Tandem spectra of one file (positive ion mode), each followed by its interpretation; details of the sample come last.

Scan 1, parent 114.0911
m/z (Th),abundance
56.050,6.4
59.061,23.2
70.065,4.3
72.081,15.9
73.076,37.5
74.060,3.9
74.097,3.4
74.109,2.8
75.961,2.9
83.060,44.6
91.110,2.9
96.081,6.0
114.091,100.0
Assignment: The ion is C6H12NO+. This scan alone may not settle the call. RT 638 s.

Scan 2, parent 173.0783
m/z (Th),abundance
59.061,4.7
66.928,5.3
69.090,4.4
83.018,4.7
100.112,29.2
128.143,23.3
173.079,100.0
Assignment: Formula: undetermined. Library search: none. RT 619 s.

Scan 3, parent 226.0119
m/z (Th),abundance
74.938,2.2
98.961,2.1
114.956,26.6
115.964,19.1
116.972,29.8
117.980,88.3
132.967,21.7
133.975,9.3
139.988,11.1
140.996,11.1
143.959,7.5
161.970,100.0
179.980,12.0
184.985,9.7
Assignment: Reads as inorganic or metal-containing ion. RT 668 s.

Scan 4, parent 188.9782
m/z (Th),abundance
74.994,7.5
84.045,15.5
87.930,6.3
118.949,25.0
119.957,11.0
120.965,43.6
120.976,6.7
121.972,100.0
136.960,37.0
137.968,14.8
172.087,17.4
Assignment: Reads as inorganic or metal-containing ion. RT 643 s.

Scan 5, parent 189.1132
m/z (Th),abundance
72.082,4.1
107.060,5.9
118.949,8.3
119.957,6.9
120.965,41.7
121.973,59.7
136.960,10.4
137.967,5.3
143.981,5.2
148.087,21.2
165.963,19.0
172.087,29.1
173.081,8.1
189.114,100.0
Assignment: Reads as inorganic or metal-containing ion. RT 632 s.

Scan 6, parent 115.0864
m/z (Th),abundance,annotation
55.055,6.3,C4H7+ (CH4N2O lost)
56.050,28.4,C3H6N+ (C2H5NO lost)
59.061,52.9,C2H7N2+ (C3H4O lost)
70.065,17.9,C4H8N+ (CH3NO lost)
72.081,29.1,C4H10N+ (HNCO lost)
73.076,100.0,C3H9N2+ (C2H2O lost)
74.060,10.0,C3H8NO+ (C2H3N lost)
74.097,9.7,
115.087,9.0,precursor
Assignment: Ion C5H11N2O+, likely [M+H]+ of C5H10N2O; structure open. RT 636 s.
Structure candidates for C5H10N2O [M+H]+, most likely first: N-(1-aminopropylidene)acetamide, CCC(N)=NC(C)=O 0.12 | N-ethanimidoyl-N-methylacetamide, CC(=N)N(C)C(C)=O 0.05 | other 0.83

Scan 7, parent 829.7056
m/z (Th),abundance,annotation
57.071,3.9,
69.070,5.9,C5H9+
71.086,3.9,
83.085,3.8,
129.980,3.1,
140.156,3.3,
151.076,14.9,C9H11O2+
164.922,3.5,
165.091,4.6,C10H13O2+
188.076,3.3,
283.132,4.3,C18H19O3+
284.104,14.7,C17H16O4+•
285.112,18.9,C17H17O4+
297.113,7.2,C18H17O4+
299.127,100.0,C18H19O4+
300.133,3.9,
513.252,3.4,
550.403,6.4,
563.409,8.1,C37H55O4+
696.705,4.1,
Assignment: Tentative composition C56H93O4+. This scan alone may not settle the call. RT 662 s.

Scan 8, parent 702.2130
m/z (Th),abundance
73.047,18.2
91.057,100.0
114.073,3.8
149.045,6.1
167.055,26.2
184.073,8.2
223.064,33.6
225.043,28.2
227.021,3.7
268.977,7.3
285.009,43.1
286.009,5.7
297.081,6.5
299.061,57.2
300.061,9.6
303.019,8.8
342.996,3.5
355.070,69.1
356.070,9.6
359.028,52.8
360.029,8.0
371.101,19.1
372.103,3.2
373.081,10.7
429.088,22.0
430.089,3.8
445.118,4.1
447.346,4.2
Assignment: Reads as siloxane background ion. RT 629 s.

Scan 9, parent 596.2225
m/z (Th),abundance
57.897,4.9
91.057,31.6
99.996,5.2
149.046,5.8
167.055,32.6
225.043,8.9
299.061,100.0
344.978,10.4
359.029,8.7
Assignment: Reads as siloxane background ion. RT 637 s.

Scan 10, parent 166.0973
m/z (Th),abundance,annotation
59.061,2.0,
83.060,31.9,C4H7N2+ (C4H5NO lost)
84.045,2.5,
84.064,2.3,
102.956,2.8,
107.061,3.0,
123.091,2.7,
124.087,100.0,C6H10N3+ (C2H2O lost)
125.071,9.0,C6H9N2O+ (C2H3N lost)
125.082,33.4,
125.972,2.8,
148.087,22.2,C8H10N3+ (H2O lost)
149.071,7.8,C8H9N2O+ (NH3 lost)
149.081,3.1,
166.097,51.3,precursor
Assignment: Ion C8H12N3O+, likely [M+H]+ of C8H11N3O; structure open. RT 637 s.
Structure candidates for C8H11N3O [M+H]+, most likely first: N-(2,5-dimethylpyrimidin-4-yl)acetamide, CC(=O)Nc1nc(C)ncc1C (in silico) 0.09 | CC(=O)Nc1cnc(C)nc1C (in silico) 0.04 | CC(=O)Nc1nc(C)cnc1C (in silico) 0.04 | other 0.83

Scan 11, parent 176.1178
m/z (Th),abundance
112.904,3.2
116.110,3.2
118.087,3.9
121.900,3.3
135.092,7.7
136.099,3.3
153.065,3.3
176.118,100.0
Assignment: Tentative composition C10H14N3+. RT 626 s.

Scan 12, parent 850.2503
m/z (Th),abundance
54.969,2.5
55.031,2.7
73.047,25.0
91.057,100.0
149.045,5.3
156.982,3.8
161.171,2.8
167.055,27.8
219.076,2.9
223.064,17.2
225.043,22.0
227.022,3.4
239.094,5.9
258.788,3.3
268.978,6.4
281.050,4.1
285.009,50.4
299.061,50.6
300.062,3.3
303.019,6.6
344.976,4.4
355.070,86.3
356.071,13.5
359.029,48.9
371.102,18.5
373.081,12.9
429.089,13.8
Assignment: Reads as siloxane background ion. RT 666 s.

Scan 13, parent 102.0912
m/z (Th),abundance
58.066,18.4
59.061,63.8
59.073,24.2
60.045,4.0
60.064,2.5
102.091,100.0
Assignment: The ion is C5H12NO+. RT 648 s.

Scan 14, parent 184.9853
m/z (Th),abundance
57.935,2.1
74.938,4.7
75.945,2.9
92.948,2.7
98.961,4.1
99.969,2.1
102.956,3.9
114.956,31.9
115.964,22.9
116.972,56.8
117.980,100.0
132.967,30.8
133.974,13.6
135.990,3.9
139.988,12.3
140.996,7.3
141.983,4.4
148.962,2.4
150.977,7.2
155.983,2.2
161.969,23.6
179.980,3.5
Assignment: Reads as inorganic or metal-containing ion. RT 641 s.

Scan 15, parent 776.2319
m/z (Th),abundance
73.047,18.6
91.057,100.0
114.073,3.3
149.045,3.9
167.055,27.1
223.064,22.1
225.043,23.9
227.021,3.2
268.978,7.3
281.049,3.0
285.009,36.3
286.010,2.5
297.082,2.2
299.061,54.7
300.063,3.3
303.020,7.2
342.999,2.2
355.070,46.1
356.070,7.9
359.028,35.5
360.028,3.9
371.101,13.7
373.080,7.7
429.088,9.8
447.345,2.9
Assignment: Reads as siloxane background ion. RT 647 s.

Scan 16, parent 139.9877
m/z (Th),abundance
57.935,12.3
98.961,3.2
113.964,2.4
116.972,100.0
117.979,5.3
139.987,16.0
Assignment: Reads as inorganic or metal-containing ion. RT 656 s.

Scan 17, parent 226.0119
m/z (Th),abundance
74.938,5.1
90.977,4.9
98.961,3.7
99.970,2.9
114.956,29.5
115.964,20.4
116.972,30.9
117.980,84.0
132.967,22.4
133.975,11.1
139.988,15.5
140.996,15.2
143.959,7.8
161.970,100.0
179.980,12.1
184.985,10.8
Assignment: Reads as inorganic or metal-containing ion. RT 638 s.

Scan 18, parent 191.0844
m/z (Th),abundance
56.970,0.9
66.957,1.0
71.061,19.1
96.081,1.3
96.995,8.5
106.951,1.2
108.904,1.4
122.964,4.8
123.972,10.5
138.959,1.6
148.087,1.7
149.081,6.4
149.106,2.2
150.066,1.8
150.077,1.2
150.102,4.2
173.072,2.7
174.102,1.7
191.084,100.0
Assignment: Formula: undetermined. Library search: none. RT 625 s.

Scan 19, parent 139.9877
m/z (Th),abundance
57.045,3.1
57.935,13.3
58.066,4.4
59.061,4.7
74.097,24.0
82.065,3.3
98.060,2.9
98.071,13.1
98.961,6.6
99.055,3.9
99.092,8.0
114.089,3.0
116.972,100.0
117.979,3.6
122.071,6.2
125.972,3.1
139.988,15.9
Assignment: Reads as nickel adduct ion (NiC4H6N2+). RT 626 s.

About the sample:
Sample origin: Homo sapiens
MS platform: Q Exactive
Preparation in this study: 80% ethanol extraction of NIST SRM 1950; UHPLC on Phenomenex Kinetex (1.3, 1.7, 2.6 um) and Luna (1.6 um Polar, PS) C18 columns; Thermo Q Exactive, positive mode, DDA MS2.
Material: serum (NIST SRM 1950)
Extract: 80% ethanol
Method: Luna 1.6 um C18 PS
Dose: dilution factor 5
Dataset: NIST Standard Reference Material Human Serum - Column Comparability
